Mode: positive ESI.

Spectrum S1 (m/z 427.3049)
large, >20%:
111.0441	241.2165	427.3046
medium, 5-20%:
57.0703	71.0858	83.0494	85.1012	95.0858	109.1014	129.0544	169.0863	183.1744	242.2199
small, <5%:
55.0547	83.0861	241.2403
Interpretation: Ranked ion formulas (unconfirmed): C24H43O6+ (score 0.78, explains 88%). If right, neutral C24H42O6, [M+H]+. If C24H43O6+: fragments: 241.2165 C15H29O2+, 183.1744 C12H23O+, 169.0863 C9H13O3+, 129.0544 C6H9O3+, 111.0441 C6H7O2+, 109.1014 C8H13+, 95.0858 C7H11+, 85.1012 C6H13+, 83.0861 C6H11+, 83.0494 C5H7O+, 71.0858 C5H11+, 57.0703 C4H9+, 55.0547 C4H7+. Eluted at 7.8 min.

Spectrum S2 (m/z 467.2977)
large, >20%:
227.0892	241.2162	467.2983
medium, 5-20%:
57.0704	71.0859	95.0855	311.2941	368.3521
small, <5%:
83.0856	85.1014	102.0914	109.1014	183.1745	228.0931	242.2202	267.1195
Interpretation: Ranked ion formulas (unconfirmed): C30H43O2S+ (score 0.63, explains 85%); C24H44NaO7+ (score 0.15, explains 85%). If C30H43O2S+: peaks explained: 267.1195 C18H19S+, 241.2162 C15H29O2+, 227.0892 C15H15S+, 183.1745 C12H23O+, 109.1014 C8H13+, 95.0855 C7H11+, 85.1014 C6H13+, 83.0856 C6H11+, 71.0859 C5H11+, 57.0704 C4H9+. Eluted at 7.7 min.

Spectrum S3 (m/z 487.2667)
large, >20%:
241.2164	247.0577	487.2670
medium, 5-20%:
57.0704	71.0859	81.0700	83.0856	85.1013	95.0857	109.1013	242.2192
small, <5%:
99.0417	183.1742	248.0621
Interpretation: Ion formula probably C26H40NaO7+. Confidence 0.51. Eluted at 7.9 min.
Peak formulas, by exact mass: 57.0704 = C4H9+; 71.0859 = C5H11+; 81.0700 = C6H9+; 83.0856 = C6H11+; 85.1013 = C6H13+; 95.0857 = C7H11+; 99.0417 = C3H8NaO2+; 109.1013 = C8H13+; 183.1742 = C12H23O+; 241.2164 = C15H29O2+; 247.0577 = C11H12NaO5+; 487.2670 = C26H40NaO7+ precursor
